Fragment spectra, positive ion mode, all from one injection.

{"spectrum_id": "S1", "precursor_mz": 148.0602, "data": [[84.0444,100,"C4H6NO+"],[102.0548,20,"C4H8NO2+"],[130.0501,10,"C5H8NO3+"],[59.7757,8]]}
Best structure, with high confidence: glutamic acid, NC(CCC(=O)O)C(=O)O (C5H9NO4, [M+H]+). (p = 0.93). Retention time: 675 s. Collision energy 50.
Structure candidates for C5H9NO4 [M+H]+, most likely first: glutamic acid, NC(CCC(=O)O)C(=O)O 93% | other 7%

{"spectrum_id": "S2", "precursor_mz": 239.1056, "data": [[89.0599,100,"C4H9O2+"],[239.1060,59,"C8H19N2O4S+ precursor"],[191.0405,25],[55.7215,23],[68.4559,22],[91.6870,21]]}
Ion C8H19N2O4S+, likely [M+H]+ of C8H18N2O4S; structure open. This scan alone may not settle the call. (p = 0.70) The spectrum may be mixed. Retention time: 679 s. Collision energy 50.
Structure candidates for C8H18N2O4S [M+H]+, most likely first: 4-(2-Hydroxyethyl)-1-piperazineethanesulfonic acid, O=S(=O)(O)CCN1CCN(CCO)CC1 14% | other 86%

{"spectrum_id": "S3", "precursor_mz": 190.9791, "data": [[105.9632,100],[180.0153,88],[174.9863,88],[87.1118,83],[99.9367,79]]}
Likely inorganic or metal-containing ion. (p = 0.65). Retention time: 681 s. Collision energy 50.

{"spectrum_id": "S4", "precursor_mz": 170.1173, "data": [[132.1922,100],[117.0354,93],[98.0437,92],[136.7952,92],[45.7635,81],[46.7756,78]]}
Ion formula C9H16NO2+; adduct and structure open. This scan alone may not settle the call. Some main peaks are unassigned, so the spectrum may be mixed. Retention time: 683 s. Collision energy 50.

{"spectrum_id": "S5", "precursor_mz": 74.0600, "data": [[46.0651,100,"C2H8N+"],[44.0494,5,"C2H6N+"]]}
Ion C3H8NO+, likely [M+H]+ of C3H7NO; structure open. (p = 0.99) The spectrum may be mixed. Retention time: 684 s. Collision energy 50.
Structure candidates for C3H7NO [M+H]+, most likely first: Dimethylformamide, CN(C)C=O 49% | N-Methylacetamide, CNC(C)=O 3% | other 48%

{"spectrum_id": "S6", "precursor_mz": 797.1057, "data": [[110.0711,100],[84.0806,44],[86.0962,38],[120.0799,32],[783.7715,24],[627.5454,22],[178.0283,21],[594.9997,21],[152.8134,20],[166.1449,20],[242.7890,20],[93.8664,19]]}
Small ions: 110.0711 C5H8N3+, 86.0962 C5H12N+, 84.0806 C5H10N+. The spectrum may be mixed. Retention time: 692 s. Collision energy 50.

{"spectrum_id": "S7", "precursor_mz": 115.1228, "charge": "1+", "data": [[100.1123,100],[72.0809,66,"C4H10N+"],[58.0649,52,"C3H8N+"]]}
Ion formula C6H15N2+; adduct and structure open. (p = 1.00). Retention time: 692 s. Collision energy 50.

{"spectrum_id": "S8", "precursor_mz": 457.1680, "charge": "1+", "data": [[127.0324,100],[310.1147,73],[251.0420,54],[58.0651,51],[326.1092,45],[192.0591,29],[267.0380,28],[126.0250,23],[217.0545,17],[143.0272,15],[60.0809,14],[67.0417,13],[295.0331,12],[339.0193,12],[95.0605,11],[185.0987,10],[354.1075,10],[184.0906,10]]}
Small ions: 95.0605 C5H7N2+, 60.0809 C3H10N+, 58.0651 C3H8N+. Tentative formulas, best first: C18H29N6O4S2+, score 0.10. Retention time: 693 s. Collision energy 50.

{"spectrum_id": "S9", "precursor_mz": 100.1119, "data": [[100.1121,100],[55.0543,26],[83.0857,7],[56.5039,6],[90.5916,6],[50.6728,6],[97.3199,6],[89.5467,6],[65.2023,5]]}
Ion formula C6H14N+; adduct and structure open. Retention time: 693 s. Collision energy 50.

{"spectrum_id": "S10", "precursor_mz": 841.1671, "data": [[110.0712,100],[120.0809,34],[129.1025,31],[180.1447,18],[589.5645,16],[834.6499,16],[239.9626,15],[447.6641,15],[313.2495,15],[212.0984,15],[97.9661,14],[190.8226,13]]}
Small ions: 129.1025 C6H13N2O+, 120.0809 C8H10N+, 110.0712 C5H8N3+. The spectrum may be mixed. Retention time: 694 s. Collision energy 50.

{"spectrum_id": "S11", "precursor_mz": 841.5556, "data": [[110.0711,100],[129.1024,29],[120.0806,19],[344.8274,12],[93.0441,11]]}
Small ions: 129.1024 C6H13N2O+, 120.0806 C8H10N+, 110.0711 C5H8N3+. The spectrum may be mixed. Retention time: 696 s. Collision energy 50.

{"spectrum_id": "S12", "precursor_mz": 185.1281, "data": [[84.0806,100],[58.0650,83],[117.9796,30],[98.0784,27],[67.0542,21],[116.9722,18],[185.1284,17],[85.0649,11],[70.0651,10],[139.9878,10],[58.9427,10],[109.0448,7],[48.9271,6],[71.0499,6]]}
Likely multiply charged ion. Another ion of the same compound would help confirm this. (p = 0.90). Retention time: 702 s. Collision energy 50.

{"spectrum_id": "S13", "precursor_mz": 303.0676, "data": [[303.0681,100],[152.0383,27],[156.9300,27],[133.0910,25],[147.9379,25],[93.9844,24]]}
Ion formula C8H19N2O6S2+; adduct and structure open. This scan alone may not settle the call. Retention time: 711 s. Collision energy 50.

{"spectrum_id": "S14", "precursor_mz": 60.0443, "data": [[60.0443,100,"C2H6NO+ precursor"],[43.0178,36,"C2H3O+"],[42.0337,2,"C2H4N+"]]}
Ion formula C2H6NO+; adduct and structure open. (p = 1.00). Retention time: 713 s. Collision energy 50.

{"spectrum_id": "S15", "precursor_mz": 90.0911, "charge": "1+", "data": [[44.0494,100,"C2H6N+"],[72.0807,61,"C4H10N+"],[90.0912,47,"C4H12NO+ precursor"],[51.9949,10],[54.9313,10]]}
[M+H]+ of C4H11NO, probably Dimethylethanolamine, CN(C)CCO. (p = 0.76) The spectrum may be mixed. Retention time: 713 s. Collision energy 50.
Structure candidates for C4H11NO [M+H]+, most likely first: Dimethylethanolamine, CN(C)CCO 76% | 2-(ethylamino)ethanol, CCNCCO 3% | other 21%

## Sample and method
Species: Homo sapiens (uninfected)
Instrument: Thermo Orbitrap Exploris 240
Dose: 41 µM
Health: uninfected
Time: 8 h
Material: red blood cells
This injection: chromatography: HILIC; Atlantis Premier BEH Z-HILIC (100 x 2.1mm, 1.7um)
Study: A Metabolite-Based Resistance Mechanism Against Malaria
